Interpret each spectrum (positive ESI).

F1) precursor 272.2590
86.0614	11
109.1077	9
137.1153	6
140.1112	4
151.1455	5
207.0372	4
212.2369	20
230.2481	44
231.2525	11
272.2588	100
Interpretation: Composition C16H34NO2+; not identified further. A better scan would help confirm this. (p = 0.90). Elutes at 6.0 min.
Assigned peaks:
- m/z 212.2369 C14H30N+ (C2H4O2 lost)
- m/z 230.2481 C14H32NO+ (C2H2O lost)
- m/z 272.2588 C16H34NO2+ precursor

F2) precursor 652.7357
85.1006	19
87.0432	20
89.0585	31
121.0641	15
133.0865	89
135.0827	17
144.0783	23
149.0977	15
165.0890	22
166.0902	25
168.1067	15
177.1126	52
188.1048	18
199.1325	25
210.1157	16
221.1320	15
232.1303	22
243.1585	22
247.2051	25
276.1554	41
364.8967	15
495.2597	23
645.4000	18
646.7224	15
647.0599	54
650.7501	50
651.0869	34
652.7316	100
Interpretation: Low-mass fragments fit 133.0865 C6H13O3+, 89.0585 C4H9O2+, 87.0432 C4H7O2+, 85.1006 C6H13+. Commonly read as 133.0865 (polyethylene glycol unit), 89.0585 (polyethylene glycol unit), though other structures fit. Elutes at 6.1 min.

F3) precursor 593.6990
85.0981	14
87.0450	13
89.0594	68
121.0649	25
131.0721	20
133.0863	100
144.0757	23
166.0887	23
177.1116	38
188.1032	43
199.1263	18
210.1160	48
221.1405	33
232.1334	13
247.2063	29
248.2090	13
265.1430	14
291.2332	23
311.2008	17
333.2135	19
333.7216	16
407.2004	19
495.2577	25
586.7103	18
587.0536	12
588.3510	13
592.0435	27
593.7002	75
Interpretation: Low-mass fragments fit 144.0757 C5H10N3O2+, 133.0863 C6H13O3+, 121.0649 C8H9O+, 89.0594 C4H9O2+. Commonly read as 133.0863 (polyethylene glycol unit), 89.0594 (polyethylene glycol unit), though other structures fit. Elutes at 6.1 min.

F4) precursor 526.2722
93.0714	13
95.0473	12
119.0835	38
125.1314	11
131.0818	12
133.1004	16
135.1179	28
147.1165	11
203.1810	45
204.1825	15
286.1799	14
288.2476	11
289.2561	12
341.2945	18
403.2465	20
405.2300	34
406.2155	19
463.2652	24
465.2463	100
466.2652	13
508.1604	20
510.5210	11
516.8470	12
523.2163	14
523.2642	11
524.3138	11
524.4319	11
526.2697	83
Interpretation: Low-mass fragments fit 147.1165 C11H15+, 133.1004 C10H13+, 125.1314 C9H17+. Elutes at 6.1 min.

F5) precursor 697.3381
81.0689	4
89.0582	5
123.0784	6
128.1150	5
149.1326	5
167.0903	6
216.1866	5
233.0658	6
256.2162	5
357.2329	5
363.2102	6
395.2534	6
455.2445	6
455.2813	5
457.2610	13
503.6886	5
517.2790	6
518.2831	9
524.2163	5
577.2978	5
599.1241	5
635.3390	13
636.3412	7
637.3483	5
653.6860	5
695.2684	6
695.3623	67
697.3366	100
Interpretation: Ion formula probably C33H54NaO14+. A better scan would help confirm this. Elutes at 6.0 min.

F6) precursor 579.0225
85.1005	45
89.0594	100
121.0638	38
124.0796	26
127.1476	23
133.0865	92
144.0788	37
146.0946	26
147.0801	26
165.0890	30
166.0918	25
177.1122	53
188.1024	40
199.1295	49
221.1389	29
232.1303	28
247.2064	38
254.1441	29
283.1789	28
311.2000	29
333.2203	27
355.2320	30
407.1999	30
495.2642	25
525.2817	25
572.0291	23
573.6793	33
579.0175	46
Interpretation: Low-mass fragments fit 133.0865 C6H13O3+, 127.1476 C9H19+, 89.0594 C4H9O2+, 85.1005 C6H13+. Commonly read as 133.0865 (polyethylene glycol unit), 89.0594 (polyethylene glycol unit), though other structures fit. Elutes at 6.2 min.

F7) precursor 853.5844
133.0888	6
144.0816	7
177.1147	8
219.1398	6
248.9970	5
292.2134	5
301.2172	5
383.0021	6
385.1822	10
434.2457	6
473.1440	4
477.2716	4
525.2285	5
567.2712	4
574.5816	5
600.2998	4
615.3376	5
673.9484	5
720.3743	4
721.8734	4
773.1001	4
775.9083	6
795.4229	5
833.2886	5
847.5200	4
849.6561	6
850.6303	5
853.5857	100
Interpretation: Ion formula probably C42H86NaO15+. Another ion of the same compound would help confirm this. Elutes at 6.1 min.

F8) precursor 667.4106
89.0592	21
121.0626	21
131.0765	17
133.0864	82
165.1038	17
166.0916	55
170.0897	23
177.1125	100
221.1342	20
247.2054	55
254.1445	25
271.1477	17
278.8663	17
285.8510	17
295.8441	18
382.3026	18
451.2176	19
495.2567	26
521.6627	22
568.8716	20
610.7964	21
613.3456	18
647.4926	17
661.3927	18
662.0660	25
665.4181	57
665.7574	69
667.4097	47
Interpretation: Low-mass fragments fit 133.0864 C6H13O3+, 89.0592 C4H9O2+. Commonly read as 133.0864 (polyethylene glycol unit), 89.0592 (polyethylene glycol unit), though other structures fit. Elutes at 6.1 min.

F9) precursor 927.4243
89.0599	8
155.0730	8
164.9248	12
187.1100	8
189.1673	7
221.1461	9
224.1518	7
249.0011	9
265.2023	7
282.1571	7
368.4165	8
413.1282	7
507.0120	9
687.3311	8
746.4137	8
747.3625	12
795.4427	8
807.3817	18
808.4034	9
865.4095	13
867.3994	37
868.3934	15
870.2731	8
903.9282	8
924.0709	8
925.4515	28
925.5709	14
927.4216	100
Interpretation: Precursor loses C2H4O2 to 867.3994, C6H12O6 to 747.3625. Low-mass fragments fit 89.0599 C4H9O2+. Commonly read as 89.0599 (polyethylene glycol unit), though other structures fit. Elutes at 6.1 min.

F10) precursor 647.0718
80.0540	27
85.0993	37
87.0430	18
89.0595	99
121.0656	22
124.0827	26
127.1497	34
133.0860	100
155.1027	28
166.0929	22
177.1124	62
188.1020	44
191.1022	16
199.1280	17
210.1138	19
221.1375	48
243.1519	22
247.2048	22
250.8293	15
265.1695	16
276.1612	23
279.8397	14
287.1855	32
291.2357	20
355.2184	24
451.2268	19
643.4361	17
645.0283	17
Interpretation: Low-mass fragments fit 133.0860 C6H13O3+, 121.0656 C8H9O+, 89.0595 C4H9O2+, 87.0430 C4H7O2+. Commonly read as 133.0860 (polyethylene glycol unit), 89.0595 (polyethylene glycol unit), though other structures fit. Elutes at 6.1 min.

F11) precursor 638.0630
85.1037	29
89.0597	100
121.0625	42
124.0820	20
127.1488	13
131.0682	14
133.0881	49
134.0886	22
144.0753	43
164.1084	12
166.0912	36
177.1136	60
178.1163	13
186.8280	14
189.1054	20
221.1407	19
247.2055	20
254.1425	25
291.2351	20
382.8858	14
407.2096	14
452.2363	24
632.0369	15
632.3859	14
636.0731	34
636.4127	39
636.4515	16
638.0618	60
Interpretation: Low-mass fragments fit 127.1488 C9H19+, 89.0597 C4H9O2+. Commonly read as 89.0597 (polyethylene glycol unit), though other structures fit. Elutes at 6.1 min.

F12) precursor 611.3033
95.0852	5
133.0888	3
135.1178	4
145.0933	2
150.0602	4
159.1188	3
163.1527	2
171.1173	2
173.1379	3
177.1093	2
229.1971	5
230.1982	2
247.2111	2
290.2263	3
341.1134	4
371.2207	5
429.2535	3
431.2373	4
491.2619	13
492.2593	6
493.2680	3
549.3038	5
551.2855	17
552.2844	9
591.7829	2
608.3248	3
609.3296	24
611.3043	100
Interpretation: Ion formula probably C29H48NaO12+. A better scan would help confirm this. Elutes at 5.9 min.

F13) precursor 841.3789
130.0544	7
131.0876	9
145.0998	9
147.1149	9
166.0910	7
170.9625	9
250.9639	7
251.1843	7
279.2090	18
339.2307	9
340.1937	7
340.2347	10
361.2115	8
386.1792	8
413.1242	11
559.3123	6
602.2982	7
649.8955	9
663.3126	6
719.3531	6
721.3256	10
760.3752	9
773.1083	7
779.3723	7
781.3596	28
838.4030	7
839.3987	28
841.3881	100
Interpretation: Ion formula probably C41H54N8NaO10+. A better scan would help confirm this. (p = 0.74). Elutes at 6.0 min.
Assigned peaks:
- m/z 781.3596 C39H50N8NaO8+ (C2H4O2 lost)
- m/z 841.3881 C41H54N8NaO10+ precursor

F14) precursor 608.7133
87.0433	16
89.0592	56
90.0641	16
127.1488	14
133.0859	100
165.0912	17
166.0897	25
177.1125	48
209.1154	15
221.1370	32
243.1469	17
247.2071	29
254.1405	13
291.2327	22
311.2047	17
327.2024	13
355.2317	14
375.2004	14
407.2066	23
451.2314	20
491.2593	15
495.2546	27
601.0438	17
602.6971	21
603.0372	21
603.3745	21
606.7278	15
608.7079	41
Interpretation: Low-mass fragments fit 133.0859 C6H13O3+, 127.1488 C9H19+, 89.0592 C4H9O2+, 87.0433 C4H7O2+. Commonly read as 133.0859 (polyethylene glycol unit), 89.0592 (polyethylene glycol unit), though other structures fit. Elutes at 6.1 min.

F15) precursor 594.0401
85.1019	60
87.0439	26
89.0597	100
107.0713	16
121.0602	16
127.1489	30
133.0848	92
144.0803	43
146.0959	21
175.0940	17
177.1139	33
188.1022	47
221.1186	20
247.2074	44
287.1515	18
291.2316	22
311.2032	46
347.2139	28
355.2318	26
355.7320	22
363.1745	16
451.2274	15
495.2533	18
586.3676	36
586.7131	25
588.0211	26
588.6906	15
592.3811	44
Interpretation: Low-mass fragments fit 146.0959 C10H12N+, 144.0803 C10H10N+, 127.1489 C9H19+, 89.0597 C4H9O2+, 87.0439 C4H7O2+, 85.1019 C6H13+. Commonly read as 89.0597 (polyethylene glycol unit), though other structures fit. Elutes at 6.1 min.

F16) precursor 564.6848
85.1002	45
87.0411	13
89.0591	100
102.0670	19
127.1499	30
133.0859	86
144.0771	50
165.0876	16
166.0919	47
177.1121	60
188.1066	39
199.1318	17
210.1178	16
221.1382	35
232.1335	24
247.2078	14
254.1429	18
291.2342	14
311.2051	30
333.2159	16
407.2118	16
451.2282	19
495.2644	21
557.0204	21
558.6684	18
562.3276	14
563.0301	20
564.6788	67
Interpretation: Low-mass fragments fit 133.0859 C6H13O3+, 89.0591 C4H9O2+, 85.1002 C6H13+. Commonly read as 133.0859 (polyethylene glycol unit), 89.0591 (polyethylene glycol unit), though other structures fit. Elutes at 6.2 min.

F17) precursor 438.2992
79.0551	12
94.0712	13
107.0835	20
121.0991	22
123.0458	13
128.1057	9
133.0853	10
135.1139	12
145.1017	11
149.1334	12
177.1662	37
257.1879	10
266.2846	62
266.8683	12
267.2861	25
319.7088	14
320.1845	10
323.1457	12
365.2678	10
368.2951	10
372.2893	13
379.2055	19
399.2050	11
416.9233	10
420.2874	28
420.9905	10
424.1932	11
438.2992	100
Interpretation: Composition C21H45NO6P+; not identified further. A better scan would help confirm this. Elutes at 6.0 min.

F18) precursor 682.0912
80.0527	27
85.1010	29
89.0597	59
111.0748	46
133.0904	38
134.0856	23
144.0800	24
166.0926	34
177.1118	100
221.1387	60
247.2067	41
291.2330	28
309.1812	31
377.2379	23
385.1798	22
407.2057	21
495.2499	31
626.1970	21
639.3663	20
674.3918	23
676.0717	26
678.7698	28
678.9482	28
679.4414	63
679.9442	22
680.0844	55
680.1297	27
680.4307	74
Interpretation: Low-mass fragments fit 144.0800 C10H10N+, 89.0597 C4H9O2+, 85.1010 C6H13+. Commonly read as 89.0597 (polyethylene glycol unit), though other structures fit. Elutes at 6.1 min.

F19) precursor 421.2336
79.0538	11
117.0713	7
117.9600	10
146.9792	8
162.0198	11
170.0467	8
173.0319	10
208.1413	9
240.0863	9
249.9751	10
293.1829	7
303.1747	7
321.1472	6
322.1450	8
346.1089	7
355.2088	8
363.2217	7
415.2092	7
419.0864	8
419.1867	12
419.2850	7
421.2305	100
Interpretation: Composition C18H39NaO7P+; not identified further. A better scan would help confirm this. Elutes at 6.1 min.

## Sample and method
Organism: Homo sapiens
MS platform: maXis
Study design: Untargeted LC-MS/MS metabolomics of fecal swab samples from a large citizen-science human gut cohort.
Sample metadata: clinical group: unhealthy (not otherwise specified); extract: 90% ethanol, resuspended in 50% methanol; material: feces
Title: AmericanGut3K dataset
